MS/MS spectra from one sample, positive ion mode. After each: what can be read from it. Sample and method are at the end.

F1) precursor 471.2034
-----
469.2432 [10]
310.1534 [9]
309.1502 [32]
262.1147 [12]
261.1110 [100]
235.0759 [5]
234.0831 [6]
233.0791 [39]
229.0873 [5] (C14H13O3+)
163.0747 [5]
162.0677 [8]
161.0604 [8] (C10H9O2+)
137.0620 [6] (C8H9O2+)
133.0668 [6] (C9H9O+)
-----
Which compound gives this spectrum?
Ion formula probably C24H32NaO8+. A better scan would help confirm this. Confidence 0.73. Observed at 4.5 min.

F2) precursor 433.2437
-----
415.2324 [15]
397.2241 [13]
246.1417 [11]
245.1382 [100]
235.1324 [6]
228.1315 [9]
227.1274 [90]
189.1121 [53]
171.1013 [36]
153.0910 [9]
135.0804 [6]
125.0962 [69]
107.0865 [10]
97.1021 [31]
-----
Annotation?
Reads as magnesium adduct ion (MgC18H39N3O5S+). Confidence 0.54. Observed at 4.8 min.

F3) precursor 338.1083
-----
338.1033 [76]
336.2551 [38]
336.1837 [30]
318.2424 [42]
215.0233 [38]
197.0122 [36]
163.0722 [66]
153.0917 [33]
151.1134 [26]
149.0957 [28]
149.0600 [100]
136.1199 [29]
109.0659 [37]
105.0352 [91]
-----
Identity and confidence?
Tentatively Diethylene glycol dibenzoate, O=C(OCCOCCOC(=O)c1ccccc1)c1ccccc1 (C18H18O5, [M+Na]+). What was isolated is the M+1 isotope of that ion. Confidence 0.52. Observed at 5.0 min.

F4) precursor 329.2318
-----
293.2100 [24] (C18H29O3+)
211.1321 [20] (C12H19O3+)
193.1222 [25]
157.1223 [16] (C9H17O2+)
155.1061 [10] (C9H15O2+)
151.1105 [9] (C10H15O+)
149.0597 [100] (C9H9O2+)
139.1103 [15] (C9H15O+)
123.0805 [9] (C8H11O+)
109.1021 [11] (C8H13+)
107.0856 [9] (C8H11+)
105.0338 [28] (C7H5O+)
97.1013 [9] (C7H13+)
93.0712 [9] (C7H9+)
-----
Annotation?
A weak lead: FA 18:2;O3, C18H32O5, [M+H]+. Confidence 0.58. Observed at 5.0 min.

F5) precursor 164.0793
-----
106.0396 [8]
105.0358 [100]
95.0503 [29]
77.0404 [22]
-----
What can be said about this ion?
The ion is C10H11O2+. What was isolated is the M+1 isotope of that ion. Observed at 4.5 min.

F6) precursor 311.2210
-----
309.2019 [8]
293.2116 [9] (C18H29O3+)
149.0956 [13] (C10H13O+)
149.0595 [100] (C9H9O2+)
131.0854 [8] (C10H11+)
125.0943 [8]
123.0809 [8] (C8H11O+)
119.0852 [9] (C9H11+)
107.0868 [10] (C8H11+)
105.0696 [9] (C8H9+)
105.0340 [51] (C7H5O+)
95.0858 [8] (C7H11+)
95.0502 [10] (C6H7O+)
81.0718 [11] (C6H9+)
-----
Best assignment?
Ion formula probably C18H31O4+. Confidence 0.72. Observed at 4.9 min.

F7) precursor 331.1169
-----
166.0567 [5]
165.0539 [68] (C9H9O3+)
150.0631 [12]
149.0591 [100] (C9H9O2+)
122.0321 [6]
121.0282 [67] (C7H5O2+)
105.0333 [26] (C7H5O+)
-----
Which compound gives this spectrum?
Likely formula C18H18O6 ([M+H]+, ion C18H19O6+). A better scan would help confirm this. Confidence 0.83. Observed at 5.2 min.
Ranked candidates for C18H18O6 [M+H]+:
  O=C(OCCOCCOC(=O)c1ccc(O)cc1)c1ccccc1 (in silico) 14%
  O=C(OCCOCCOC(=O)c1ccccc1O)c1ccccc1 (in silico) 5%
  not listed 81%

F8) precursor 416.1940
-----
299.1245 [3]
296.0994 [7] (C10H18NO9+)
233.1034 [6] (C10H17O6+)
215.0226 [5]
193.0846 [4]
150.0629 [12]
149.0975 [4]
149.0603 [100] (C9H9O2+)
145.0518 [4] (C6H9O4+)
143.1086 [4]
125.0962 [4]
105.0353 [16] (C7H5O+)
99.0457 [6] (C5H7O2+)
89.0617 [5] (C4H9O2+)
-----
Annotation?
Ion formula probably C19H30NO9+. Confidence 0.67. Observed at 4.5 min.
Ranked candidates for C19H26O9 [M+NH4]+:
  O=C(O)CCC(=O)OCCOCCOCCOCCOC(=O)c1ccccc1 (in silico) 17%
  not listed 83%

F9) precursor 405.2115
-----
245.1356 [34]
227.1292 [100] (C12H19O4+)
217.1440 [23] (C11H21O4+)
217.1087 [41] (C10H17O5+)
213.1465 [36]
213.1140 [25] (C11H17O4+)
199.0974 [37] (C10H15O4+)
189.1115 [40] (C9H17O4+)
149.0970 [45] (C10H13O+)
143.0716 [29] (C7H11O3+)
131.0861 [30] (C10H11+)
125.0974 [50] (C8H13O+)
123.0813 [38] (C8H11O+)
97.1020 [25] (C7H13+)
-----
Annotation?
Ion formula probably C19H33O9+. Observed at 4.4 min.

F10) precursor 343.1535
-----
291.1917 [4]
247.0839 [4]
223.1327 [5] (C13H19O3+)
215.0197 [4]
164.0778 [10]
163.0751 [83] (C10H11O2+)
149.0591 [21] (C9H9O2+)
133.1006 [4]
123.0789 [4]
109.1007 [6] (C8H13+)
109.0650 [5] (C7H9O+)
106.0361 [11]
105.0336 [100] (C7H5O+)
95.0852 [4]
-----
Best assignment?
[M+H]+ of C20H22O5; probably Di(propylene glycol) dibenzoate, CC(COCC(C)OC(=O)c1ccccc1)OC(=O)c1ccccc1 or a near isomer. Class: Benzene and substituted derivatives. Confidence 0.85. Observed at 5.0 min.
Ranked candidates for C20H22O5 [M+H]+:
  Di(propylene glycol) dibenzoate, CC(COCC(C)OC(=O)c1ccccc1)OC(=O)c1ccccc1 29%
  2-(2-benzoyloxypropoxy)propyl benzoate, CC(COC(=O)c1ccccc1)OCC(C)OC(=O)c1ccccc1 15%
  3-(3-benzoyloxypropoxy)propyl benzoate, O=C(OCCCOCCCOC(=O)c1ccccc1)c1ccccc1 11%
  2-(1-benzoyloxypropan-2-yloxy)propyl benzoate, CC(COC(=O)c1ccccc1)OC(C)COC(=O)c1ccccc1 6%
  not listed 39%

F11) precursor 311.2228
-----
309.1704 [7]
215.0232 [7]
163.1132 [5] (C11H15O+)
149.0963 [7] (C10H13O+)
149.0608 [100] (C9H9O2+)
145.1021 [7] (C11H13+)
135.0804 [7] (C9H11O+)
133.1026 [7] (C10H13+)
125.0969 [9] (C8H13O+)
123.0831 [14]
107.0867 [9] (C8H11+)
105.0712 [6] (C8H9+)
105.0346 [46] (C7H5O+)
95.0888 [6]
-----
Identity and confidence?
Ion formula probably C18H31O4+. Confidence 0.72. Observed at 4.4 min.

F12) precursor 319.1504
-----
319.1511 [100]
317.1455 [3]
215.0224 [11]
198.1177 [4]
197.1146 [19] (C9H18NaO3+)
197.0085 [7]
151.0670 [8]
150.0637 [10]
149.0608 [13] (C9H9O2+)
145.0956 [3]
109.0990 [4]
105.0342 [9] (C7H5O+)
93.0711 [3] (C7H9+)
91.0536 [4]
-----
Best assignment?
Likely formula C16H24O5 ([M+Na]+, ion C16H24NaO5+). A better scan would help confirm this. Confidence 0.80. Observed at 5.1 min.
Ranked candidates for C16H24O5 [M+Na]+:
  2-[2-(2-propoxyethoxy)ethoxy]ethyl benzoate, CCCOCCOCCOCCOC(=O)c1ccccc1 (in silico) 9%
  2-[2-(2-propan-2-yloxyethoxy)ethoxy]ethyl benzoate, CC(C)OCCOCCOCCOC(=O)c1ccccc1 9%
  not listed 82%

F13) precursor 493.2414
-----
493.2395 [100] (C24H38NaO9+ precursor)
491.2932 [26]
491.2632 [20]
305.1324 [19]
263.0764 [6]
250.1073 [7]
249.1095 [41] (C12H18NaO4+)
245.1382 [10]
215.0226 [7]
189.1120 [6] (C9H17O4+)
159.1167 [6]
149.0597 [8] (C9H9O2+)
121.0295 [7] (C7H5O2+)
105.0337 [7] (C7H5O+)
-----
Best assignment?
Ion formula probably C24H38NaO9+. A better scan would help confirm this. Confidence 0.68. Observed at 5.3 min.

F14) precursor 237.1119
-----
227.0582 [8]
215.0234 [5]
209.0484 [4]
197.0114 [3]
189.0422 [6]
171.0307 [3]
163.0756 [18] (C10H11O2+)
131.0016 [2]
123.0463 [2]
106.0377 [4]
105.0341 [100] (C7H5O+)
95.0499 [8] (C6H7O+)
77.0394 [4] (C6H5+)
-----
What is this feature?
Likely formula C13H16O4 ([M+H]+, ion C13H17O4+). A better scan would help confirm this. Confidence 0.71. Observed at 4.8 min.

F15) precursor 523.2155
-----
523.2151 [100] (C24H36NaO11+ precursor)
521.3441 [31]
521.3062 [26]
520.2989 [15]
464.1944 [21]
463.1949 [96] (C22H32NaO9+)
403.1738 [42]
343.1505 [16] (C18H24NaO5+)
283.1278 [16]
202.1291 [12]
201.1278 [19]
159.1154 [10]
143.0854 [15]
117.0710 [18] (C9H9+)
-----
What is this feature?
Likely formula C24H36O11 ([M+Na]+, ion C24H36NaO11+). Confidence 0.89. Observed at 5.0 min.

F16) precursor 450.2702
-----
447.2361 [9]
416.2359 [8]
415.2336 [34] (C21H35O8+)
397.2236 [20] (C21H33O7+)
245.1383 [70] (C12H21O5+)
228.1318 [9]
227.1279 [100] (C12H19O4+)
189.1115 [47] (C9H17O4+)
171.1007 [24] (C9H15O3+)
153.0906 [7] (C9H13O2+)
143.1058 [6] (C8H15O2+)
135.0811 [7] (C9H11O+)
125.0960 [42] (C8H13O+)
97.1021 [13] (C7H13+)
-----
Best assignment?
Ion formula probably C21H40NO9+. Observed at 4.9 min.

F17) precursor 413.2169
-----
413.2169 [100] (C21H33O8+ precursor)
411.2037 [21]
411.1616 [10]
351.1443 [19] (C18H23O7+)
296.0989 [25]
291.1252 [9]
231.1004 [8]
215.0234 [10]
197.0122 [8]
149.0967 [15] (C10H13O+)
149.0589 [15] (C9H9O2+)
109.0659 [8] (C7H9O+)
107.0854 [10] (C8H11+)
105.0343 [15] (C7H5O+)
-----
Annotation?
Ion formula probably C21H33O8+. A better scan would help confirm this. Confidence 0.73. Observed at 4.4 min.

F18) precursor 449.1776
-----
449.1773 [100] (C21H30NaO9+ precursor)
447.2379 [7]
334.0973 [4]
333.0937 [20] (C15H18NaO7+)
259.1537 [5]
245.1379 [8]
241.1428 [6]
227.1268 [6]
203.1250 [5]
189.1119 [4] (C9H17O4+)
149.0606 [4] (C9H9O2+)
139.1126 [6] (C9H15O+)
125.0953 [5]
97.1008 [4] (C7H13+)
-----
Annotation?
Ion formula probably C21H30NaO9+. A better scan would help confirm this. Confidence 0.85. Observed at 5.1 min.

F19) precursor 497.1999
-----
497.2007 [23] (C22H34NaO11+ precursor)
495.2880 [4]
495.2567 [4]
438.1818 [5]
437.1770 [21] (C20H30NaO9+)
378.1613 [3]
377.1569 [13]
317.1362 [8] (C16H22NaO5+)
262.1124 [10]
261.1095 [100] (C13H18NaO4+)
259.0929 [6] (C13H16NaO4+)
235.1347 [7] (C14H19O3+)
175.1123 [7] (C12H15O+)
149.0966 [3]
-----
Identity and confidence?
Ion formula probably C22H34NaO11+. A better scan would help confirm this. Confidence 0.71. Observed at 4.9 min.

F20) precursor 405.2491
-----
387.2378 [30] (C20H35O7+)
369.2332 [17]
293.2116 [21] (C18H29O3+)
245.1376 [77] (C12H21O5+)
227.1283 [72] (C12H19O4+)
217.1436 [50] (C11H21O4+)
189.1131 [60] (C9H17O4+)
171.1016 [41] (C9H15O3+)
153.0932 [16] (C9H13O2+)
125.0963 [100] (C8H13O+)
109.1019 [14] (C8H13+)
107.0862 [15] (C8H11+)
97.1022 [38] (C7H13+)
83.0872 [19] (C6H11+)
-----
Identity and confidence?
Ion formula probably C20H37O8+. Observed at 4.7 min.

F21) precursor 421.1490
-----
421.1486 [100] (C19H26NaO9+ precursor)
419.2438 [15]
419.2072 [7]
313.0965 [3] (C14H17O8+)
269.1764 [3]
258.1057 [5]
229.1448 [4] (C12H21O4+)
215.0230 [7]
180.9908 [4]
149.0598 [3] (C9H9O2+)
125.0965 [4] (C8H13O+)
109.1013 [3] (C8H13+)
105.0346 [5] (C7H5O+)
95.0866 [3] (C7H11+)
-----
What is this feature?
Ion formula probably C19H26NaO9+. A better scan would help confirm this. Confidence 0.71. Observed at 4.5 min.

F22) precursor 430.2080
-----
415.2338 [15]
397.2216 [15]
245.1382 [100] (C12H21O5+)
235.1331 [23] (C14H19O3+)
228.1328 [9]
227.1274 [98] (C12H19O4+)
189.1123 [57] (C9H17O4+)
175.1117 [13] (C12H15O+)
171.1016 [37] (C9H15O3+)
153.0905 [9] (C9H13O2+)
149.0600 [34] (C9H9O2+)
125.0963 [63] (C8H13O+)
107.0860 [13] (C8H11+)
97.1017 [29] (C7H13+)
-----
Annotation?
Likely formula C20H28O9 ([M+NH4]+, ion C20H32NO9+). Class: Benzene and substituted derivatives. A better scan would help confirm this. Confidence 0.86. Observed at 4.8 min.

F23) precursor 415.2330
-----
415.2334 [27] (C21H35O8+ precursor)
263.0793 [10] (C10H15O8+)
227.1276 [45] (C12H19O4+)
189.1114 [43] (C9H17O4+)
171.1028 [22] (C9H15O3+)
153.0900 [14] (C9H13O2+)
149.0599 [17] (C9H9O2+)
135.0799 [14] (C9H11O+)
125.0964 [100] (C8H13O+)
107.0848 [31] (C8H11+)
105.0346 [10] (C7H5O+)
97.1014 [49] (C7H13+)
83.0872 [21] (C6H11+)
81.0725 [11]
-----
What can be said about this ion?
Ion formula probably C21H35O8+. Confidence 0.67. Observed at 4.8 min.

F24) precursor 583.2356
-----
583.2370 [100] (C26H40NaO13+ precursor)
581.3627 [10]
580.3546 [8]
524.2170 [18]
523.2147 [73] (C24H36NaO11+)
464.1985 [11]
463.1931 [47]
403.1712 [25] (C20H28NaO7+)
343.1497 [16] (C18H24NaO5+)
283.1301 [7] (C16H20NaO3+)
261.1483 [6]
201.1271 [27]
159.1175 [6] (C12H15+)
143.0855 [25] (C11H11+)
-----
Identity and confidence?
Ion formula probably C26H40NaO13+. Confidence 0.58. Observed at 5.1 min.

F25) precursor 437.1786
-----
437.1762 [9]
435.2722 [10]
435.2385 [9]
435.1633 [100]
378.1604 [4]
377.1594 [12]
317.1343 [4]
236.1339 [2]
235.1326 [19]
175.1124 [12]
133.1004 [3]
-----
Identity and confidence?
Likely formula C20H30O9 ([M+Na]+, ion C20H30NaO9+). Observed at 4.8 min.

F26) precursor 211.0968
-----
150.0638 [6]
149.0594 [50] (C9H9O2+)
133.1023 [2]
106.0381 [5]
105.0687 [2]
105.0347 [100] (C7H5O+ benzoyl)
95.0495 [14] (C6H7O+)
93.0707 [2]
91.0554 [3]
81.0345 [2]
79.0567 [4]
77.0390 [4]
-----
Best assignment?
[M+H]+ of C11H14O4, probably 2-(2-Hydroxyethoxy)ethyl benzoate, O=C(OCCOCCO)c1ccccc1. Class: Benzene and substituted derivatives. Confidence 0.74. Observed at 4.9 min.
Ranked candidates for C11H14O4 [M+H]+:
  2-(2-Hydroxyethoxy)ethyl benzoate, O=C(OCCOCCO)c1ccccc1 74%
  not listed 26%

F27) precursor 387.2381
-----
387.2393 [19] (C20H35O7+ precursor)
351.1867 [15]
269.1054 [14]
263.0789 [23]
245.0684 [34] (C10H13O7+)
189.1093 [21]
171.1034 [22] (C9H15O3+)
153.0915 [13] (C9H13O2+)
149.0598 [15] (C9H9O2+)
125.0965 [100] (C8H13O+)
107.0861 [31] (C8H11+)
97.1023 [40] (C7H13+)
83.0867 [20] (C6H11+)
79.0561 [13] (C6H7+)
-----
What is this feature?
Ion formula probably C20H35O7+. This ion alone may not settle the call. Confidence 0.65. Observed at 4.7 min.

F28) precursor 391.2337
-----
373.2218 [72] (C19H33O7+)
245.1393 [95] (C12H21O5+)
231.1231 [80] (C11H19O5+)
227.1287 [57] (C12H19O4+)
217.1452 [48] (C11H21O4+)
213.1137 [63] (C11H17O4+)
203.1280 [56] (C10H19O4+)
189.1124 [63] (C9H17O4+)
171.1032 [46] (C9H15O3+)
157.0870 [71] (C8H13O3+)
125.0968 [100] (C8H13O+)
111.0812 [68] (C7H11O+)
97.1020 [50] (C7H13+)
83.0870 [61] (C6H11+)
-----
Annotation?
Ion formula probably C19H35O8+. Observed at 4.4 min.

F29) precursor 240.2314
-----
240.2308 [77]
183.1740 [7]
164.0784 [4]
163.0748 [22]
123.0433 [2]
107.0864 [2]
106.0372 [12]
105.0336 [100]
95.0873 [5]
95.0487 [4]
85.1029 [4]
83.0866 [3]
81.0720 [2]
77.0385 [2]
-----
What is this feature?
Ion formula probably C15H30NO+. A better scan would help confirm this. Observed at 5.2 min.

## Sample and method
Sample origin: Homo sapiens
Acquired on: maXis
Preparation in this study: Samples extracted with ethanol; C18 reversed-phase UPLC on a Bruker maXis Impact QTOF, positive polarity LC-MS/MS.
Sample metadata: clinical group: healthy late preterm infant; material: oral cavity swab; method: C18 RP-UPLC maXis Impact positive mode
